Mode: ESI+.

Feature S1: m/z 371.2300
minor: 80.948 / 87.044 [C4H7O2+]
moderate: 73.029 [C3H5O2+] / 177.112 [C8H17O4+] / 327.201 [C14H31O8+ (loss of C2H4O)]
major: 89.060 [C4H9O2+] / 133.086 [C6H13O3+]
Call: Likely Octaethylene glycol, OCCOCCOCCOCCOCCOCCOCCOCCO or a close isomer (C16H34O9, [M+H]+). Estimated probability 0.77. Retention time: 4.5 min.
Candidates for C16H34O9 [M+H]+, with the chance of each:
Octaethylene glycol, OCCOCCOCCOCCOCCOCCOCCOCCO: 46%
other: 54%

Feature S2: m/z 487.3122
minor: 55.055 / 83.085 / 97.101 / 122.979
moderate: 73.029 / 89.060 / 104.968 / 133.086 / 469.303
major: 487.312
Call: Mass differences fit H2O to 469.303. Low-mass fragments fit 133.086 C6H13O3+, 97.101 C7H13+, 89.060 C4H9O2+, 83.085 C6H11+, 73.029 C3H5O2+, 55.055 C4H7+. Possible markers: 133.086 (polyethylene glycol unit), 89.060 (polyethylene glycol unit). Candidate ion formulas, none certain: C23H43N4O7+ (score 0.24, explains 69%). Retention time: 4.5 min.

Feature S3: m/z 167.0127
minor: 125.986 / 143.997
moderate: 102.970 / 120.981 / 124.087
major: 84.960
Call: Likely calcium adduct ion: CaC5H7N2O2+. Estimated probability 0.89. Retention time: 4.5 min.

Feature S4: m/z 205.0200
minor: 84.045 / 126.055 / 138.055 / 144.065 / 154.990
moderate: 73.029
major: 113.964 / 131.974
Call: Likely inorganic or metal-containing ion. Estimated probability 0.80. Retention time: 4.5 min.

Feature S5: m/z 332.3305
minor: 52.070 / 71.049 / 212.238 [C14H30N+]
moderate: 58.065 [C3H8N+] / 80.948 / 119.086 [C9H11+] / 149.060 / 240.269 [C16H34N+ (loss of C7H8)]
major: 91.054 [C7H7+] / 332.331 [C23H42N+ (precursor)]
Call: Ion formula probably C23H42N+. Estimated probability 0.79. Retention time: 4.5 min.
Candidates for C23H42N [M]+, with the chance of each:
dodecyl-[(4-ethylphenyl)methyl]-dimethylazanium, CCCCCCCCCCCC[N+](C)(C)Cc1ccc(CC)cc1: 27%
Benzyl-dimethyl-tetradecylammonium, CCCCCCCCCCCCCC[N+](C)(C)Cc1ccccc1: 8%
dodecyl-dimethyl-(1-phenylpropan-2-yl)azanium, CCCCCCCCCCCC[N+](C)(C)C(C)Cc1ccccc1: 6%
other: 59%

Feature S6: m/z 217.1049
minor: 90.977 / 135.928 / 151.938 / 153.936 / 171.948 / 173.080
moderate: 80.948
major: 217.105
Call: Likely inorganic or metal-containing ion. Estimated probability 0.80. Retention time: 4.5 min.

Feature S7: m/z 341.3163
minor: 69.070 [C5H9+] / 73.029 [C3H5O2+] / 95.086 [C7H11+] / 103.039 / 133.086 / 175.098
moderate: 89.059 / 93.070 [C7H9+] / 131.070
major: 87.044 [C4H7O2+]
Call: Ion formula probably C20H41N2O2+. This ion alone may not settle the call. Estimated probability 0.55. Retention time: 4.5 min.

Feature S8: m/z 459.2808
minor: 55.055 [C4H7+] / 69.070 [C5H9+] / 95.085 [C7H11+] / 122.978
moderate: 73.029 [C3H5O2+] / 89.060 [C4H9O2+] / 104.968 / 133.086 [C6H13O3+] / 441.270 [C20H41O10+ (loss of H2O)]
major: 459.281 [C20H43O11+ (precursor)]
Call: Tentatively decaethylene glycol, OCCOCCOCCOCCOCCOCCOCCOCCOCCOCCO or a related isomer (C20H42O11, [M+H]+). A better scan would help confirm this. Estimated probability 0.64. Retention time: 4.6 min.
Candidates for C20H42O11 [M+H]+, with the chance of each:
decaethylene glycol, OCCOCCOCCOCCOCCOCCOCCOCCOCCOCCO: 37%
other: 63%

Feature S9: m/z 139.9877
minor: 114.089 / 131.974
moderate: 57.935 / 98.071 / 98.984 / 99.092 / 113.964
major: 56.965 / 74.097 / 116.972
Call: Likely inorganic or metal-containing ion. Estimated probability 0.80. Retention time: 4.6 min.

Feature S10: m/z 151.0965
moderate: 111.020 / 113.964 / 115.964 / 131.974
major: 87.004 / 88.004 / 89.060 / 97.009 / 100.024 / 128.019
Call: The ion is C6H15O4+. Some main peaks are unassigned, so the spectrum may be mixed. Retention time: 4.6 min.

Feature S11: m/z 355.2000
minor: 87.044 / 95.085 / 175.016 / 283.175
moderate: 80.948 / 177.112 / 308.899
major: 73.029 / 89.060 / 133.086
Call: Low-mass fragments fit 133.086 C6H13O3+, 89.060 C4H9O2+, 73.029 C3H5O2+. Possible markers: 133.086 (polyethylene glycol unit), 89.060 (polyethylene glycol unit). Candidate ion formulas, none certain: C17H33NaO4P+ (score 0.13, explains 72%). Retention time: 4.6 min.

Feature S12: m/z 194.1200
minor: 87.044 [C4H7O2+] / 107.049 [C7H7O+ (loss of C4H9NO)] / 133.086 / 167.071
moderate: 58.066 [C3H8N+] / 89.060
major: 135.044 [C8H7O2+ (loss of C3H9N)] / 194.117 [C11H16NO2+ (precursor)]
Call: Ion C11H16NO2+, likely [M+H]+ of C11H15NO2; structure open. Estimated probability 0.83. Retention time: 4.6 min.
Candidates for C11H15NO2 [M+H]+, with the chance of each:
Butyl 4-aminobenzoate, CCCCOC(=O)c1ccc(N)cc1: 20%
pentyl pyridine-4-carboxylate, CCCCCOC(=O)c1ccncc1: 4%
other: 76%

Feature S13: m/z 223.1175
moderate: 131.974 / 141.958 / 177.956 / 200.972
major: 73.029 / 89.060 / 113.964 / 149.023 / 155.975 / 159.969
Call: Tentatively 2-[2-[2-(2-hydroxyethoxy)ethoxy]ethoxy]ethyl formate, O=COCCOCCOCCOCCO (C9H18O6, [M+H]+). Some main peaks are unassigned, so the spectrum may be mixed. Retention time: 4.6 min.

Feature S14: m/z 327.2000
minor: 82.945 / 87.044 [C4H7O2+] / 177.112 [C8H17O4+] / 195.138 [C12H19O2+] / 283.175 [C12H27O7+ (loss of C2H4O)]
moderate: 73.029 [C3H5O2+] / 80.948 / 310.310
major: 89.060 [C4H9O2+] / 133.086 [C6H13O3+]
Call: [M+H]+ of C14H30O8, probably heptaethylene glycol, OCCOCCOCCOCCOCCOCCOCCO. Class: Organooxygen compounds. Estimated probability 0.72. Retention time: 4.7 min.
Candidates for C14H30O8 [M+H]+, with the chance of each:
heptaethylene glycol, OCCOCCOCCOCCOCCOCCOCCO: 72%
other: 28%

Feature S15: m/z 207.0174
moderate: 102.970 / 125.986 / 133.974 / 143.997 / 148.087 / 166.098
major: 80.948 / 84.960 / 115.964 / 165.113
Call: Likely inorganic or metal-containing ion. A better scan would help confirm this. Estimated probability 0.78. Retention time: 4.7 min.

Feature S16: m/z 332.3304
minor: 80.948 / 119.085 [C9H11+] / 149.060
moderate: 58.066 [C3H8N+] / 240.268 [C16H34N+ (loss of C7H8)]
major: 91.054 [C7H7+] / 332.331 [C23H42N+ (precursor)]
Call: Likely Benzyl-dimethyl-tetradecylammonium, CCCCCCCCCCCCCC[N+](C)(C)Cc1ccccc1 or a close isomer (C23H42N, [M]+). Estimated probability 0.86. Retention time: 4.7 min.
Candidates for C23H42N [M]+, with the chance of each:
Benzyl-dimethyl-tetradecylammonium, CCCCCCCCCCCCCC[N+](C)(C)Cc1ccccc1: 86%
other: 14%

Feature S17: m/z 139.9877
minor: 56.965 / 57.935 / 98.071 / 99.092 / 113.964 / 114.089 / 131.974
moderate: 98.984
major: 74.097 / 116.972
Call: Likely inorganic or metal-containing ion. Estimated probability 0.80. Retention time: 4.7 min.

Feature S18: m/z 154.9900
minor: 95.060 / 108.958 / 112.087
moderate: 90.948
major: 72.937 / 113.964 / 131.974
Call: Likely inorganic or metal-containing ion. Estimated probability 0.80. Retention time: 4.7 min.

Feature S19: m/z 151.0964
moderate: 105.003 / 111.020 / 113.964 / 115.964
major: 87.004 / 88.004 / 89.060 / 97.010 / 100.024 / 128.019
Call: The ion is C6H15O4+. Some main peaks are unassigned, so the spectrum may be mixed. Retention time: 4.8 min.

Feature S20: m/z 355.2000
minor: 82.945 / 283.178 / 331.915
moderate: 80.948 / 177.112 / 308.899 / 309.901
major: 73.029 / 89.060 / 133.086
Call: Low-mass fragments fit 133.086 C6H13O3+, 89.060 C4H9O2+, 73.029 C3H5O2+. Possible markers: 133.086 (polyethylene glycol unit), 89.060 (polyethylene glycol unit). Candidate ion formulas, none certain: C17H33NaO4P+ (score 0.09, explains 61%). Retention time: 4.8 min.

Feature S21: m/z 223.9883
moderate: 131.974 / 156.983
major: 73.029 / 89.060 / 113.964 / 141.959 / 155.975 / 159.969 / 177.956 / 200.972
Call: Likely inorganic or metal-containing ion. Estimated probability 0.80. Retention time: 4.8 min.

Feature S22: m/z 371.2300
minor: 80.948 / 87.044 [C4H7O2+]
moderate: 73.029 [C3H5O2+] / 177.113 [C8H17O4+] / 327.202 [C14H31O8+ (loss of C2H4O)]
major: 89.060 [C4H9O2+] / 133.086 [C6H13O3+]
Call: Likely Octaethylene glycol, OCCOCCOCCOCCOCCOCCOCCOCCO or a close isomer (C16H34O9, [M+H]+). Estimated probability 0.77. Retention time: 4.8 min.
Candidates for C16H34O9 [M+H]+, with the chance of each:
Octaethylene glycol, OCCOCCOCCOCCOCCOCCOCCOCCO: 46%
other: 54%

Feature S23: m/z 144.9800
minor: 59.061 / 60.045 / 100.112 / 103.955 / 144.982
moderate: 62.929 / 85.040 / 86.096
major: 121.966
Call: Unknown. Retention time: 4.8 min.

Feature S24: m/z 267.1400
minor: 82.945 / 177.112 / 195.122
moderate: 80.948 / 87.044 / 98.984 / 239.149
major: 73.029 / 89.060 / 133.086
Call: Low-mass fragments fit 89.060 C4H9O2+, 87.044 C4H7O2+, 73.029 C3H5O2+. Possible markers: 89.060 (polyethylene glycol unit). Retention time: 4.8 min.

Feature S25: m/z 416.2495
minor: 82.945 / 87.044 / 90.063
moderate: 80.948 / 177.112 [C8H17O4+] / 371.226 [C16H35O9+ (loss of CH3NO)]
major: 73.029 [C3H5O2+] / 89.060 [C4H9O2+] / 133.086 [C6H13O3+]
Call: Ion C17H38NO10+, likely [M+NH4]+ of C17H34O10; structure open. Class: Carboxylic acids and derivatives. Estimated probability 0.89. Retention time: 4.9 min.
Candidates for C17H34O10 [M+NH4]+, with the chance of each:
O=COCCOCCOCCOCCOCCOCCOCCOCCO (in silico): 21%
other: 79%

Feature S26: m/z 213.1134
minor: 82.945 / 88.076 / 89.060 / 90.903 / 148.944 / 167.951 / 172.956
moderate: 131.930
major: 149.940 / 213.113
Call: Likely inorganic or metal-containing ion. Estimated probability 0.80. Retention time: 4.9 min.

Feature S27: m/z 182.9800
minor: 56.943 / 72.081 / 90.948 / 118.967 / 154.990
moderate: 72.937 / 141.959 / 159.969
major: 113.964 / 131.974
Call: Likely inorganic or metal-containing ion. Estimated probability 0.80. Retention time: 4.9 min.

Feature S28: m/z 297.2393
minor: 73.029 [C3H5O2+] / 80.948 / 81.070 [C6H9+] / 89.060 / 95.086 [C7H11+] / 135.116 [C10H15+] / 175.096
moderate: 87.044 [C4H7O2+] / 183.138
major: 297.240 [C16H34NaO3+ (precursor)]
Call: Tentatively 2-(2-dodecoxyethoxy)ethanol, CCCCCCCCCCCCOCCOCCO or a related isomer (C16H34O3, [M+Na]+). This ion alone may not settle the call. Estimated probability 0.69. Retention time: 4.9 min.

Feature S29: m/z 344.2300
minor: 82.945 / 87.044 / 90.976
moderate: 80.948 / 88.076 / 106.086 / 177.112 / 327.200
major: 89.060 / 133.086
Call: Low-mass fragments fit 133.086 C6H13O3+, 106.086 C4H12NO2+, 89.060 C4H9O2+, 88.076 C4H10NO+. Possible markers: 133.086 (polyethylene glycol unit), 89.060 (polyethylene glycol unit). Retention time: 4.9 min.

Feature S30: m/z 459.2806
minor: 81.070 [C6H9+] / 83.086 [C6H11+] / 95.085 [C7H11+] / 122.979
moderate: 69.070 [C5H9+] / 89.060 [C4H9O2+] / 104.968 / 133.086 [C6H13O3+] / 441.271 [C20H41O10+ (loss of H2O)]
major: 459.281 [C20H43O11+ (precursor)]
Call: [M+H]+ of C20H42O11, probably decaethylene glycol, OCCOCCOCCOCCOCCOCCOCCOCCOCCOCCO. Class: Organooxygen compounds. A better scan would help confirm this. Estimated probability 0.77. Retention time: 4.9 min.
Candidates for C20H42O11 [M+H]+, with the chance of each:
decaethylene glycol, OCCOCCOCCOCCOCCOCCOCCOCCOCCOCCO: 77%
other: 23%

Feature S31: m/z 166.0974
minor: 83.060 [C4H7N2+ (loss of C4H5NO)] / 107.060 [C6H7N2+ (loss of C2H5NO)] / 120.981 / 125.071 [C6H9N2O+ (loss of C2H3N)] / 125.082 / 148.087 [C8H10N3+ (loss of H2O)]
moderate: 102.970 / 166.097 [C8H12N3O+ (precursor)]
major: 84.960 / 124.087 [C6H10N3+ (loss of C2H2O)]
Call: Ion formula probably C8H12N3O+. Estimated probability 0.68. Retention time: 4.9 min.
Candidates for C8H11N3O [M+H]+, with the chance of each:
N-(4,6-dimethylpyrimidin-2-yl)acetamide, CC(=O)Nc1nc(C)cc(C)n1: 4%
1-(4,6-dimethyl-1,3,5-triazin-2-yl)propan-2-one, CC(=O)Cc1nc(C)nc(C)n1: 3%
N-(2,6-dimethylpyrimidin-4-yl)acetamide, CC(=O)Nc1cc(C)nc(C)n1 (in silico): 3%
other: 90%

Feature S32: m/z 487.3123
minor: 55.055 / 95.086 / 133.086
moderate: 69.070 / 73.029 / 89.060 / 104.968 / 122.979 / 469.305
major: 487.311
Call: Low-mass fragments fit 133.086 C6H13O3+, 95.086 C7H11+, 89.060 C4H9O2+, 73.029 C3H5O2+, 69.070 C5H9+, 55.055 C4H7+. Possible markers: 133.086 (polyethylene glycol unit), 89.060 (polyethylene glycol unit). Retention time: 5.0 min.

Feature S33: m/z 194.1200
minor: 87.044 [C4H7O2+] / 107.049 [C7H7O+ (loss of C4H9NO)] / 133.086 / 136.047
moderate: 58.066 [C3H8N+] / 89.060
major: 135.044 [C8H7O2+ (loss of C3H9N)] / 194.117 [C11H16NO2+ (precursor)]
Call: Ion C11H16NO2+, likely [M+H]+ of C11H15NO2; structure open. Estimated probability 0.83. Retention time: 5.0 min.
Candidates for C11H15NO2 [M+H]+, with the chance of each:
Butyl 4-aminobenzoate, CCCCOC(=O)c1ccc(N)cc1: 20%
pentyl pyridine-4-carboxylate, CCCCCOC(=O)c1ccncc1: 4%
other: 76%

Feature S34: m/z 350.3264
minor: 81.070 [C6H9+] / 87.044 [C4H7O2+]
moderate: 57.070 [C4H9+] / 71.086 [C5H11+] / 80.948 / 85.101 [C6H13+] / 95.086 [C7H11+] / 133.086
major: 89.060 / 151.096 [C6H15O4+]
Call: Tentatively 2-[2-(2-tridecoxyethoxy)ethoxy]ethanol, CCCCCCCCCCCCCOCCOCCOCCO or a related isomer (C19H40O4, [M+NH4]+). Estimated probability 0.57. Retention time: 5.0 min.
Candidates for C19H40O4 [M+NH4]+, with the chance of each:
2-[2-(2-tridecoxyethoxy)ethoxy]ethanol, CCCCCCCCCCCCCOCCOCCOCCO: 57%
2-[2-[2-(11-methyldodecoxy)ethoxy]ethoxy]ethanol, CC(C)CCCCCCCCCCOCCOCCOCCO: 7%
other: 36%

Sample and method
Source given for the study: environmental samples
Instrument: Q Exactive
Preparation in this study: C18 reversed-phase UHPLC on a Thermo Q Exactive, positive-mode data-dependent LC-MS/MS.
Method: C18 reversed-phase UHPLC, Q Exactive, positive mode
Study: EMP 500 Metabolomics
Tags: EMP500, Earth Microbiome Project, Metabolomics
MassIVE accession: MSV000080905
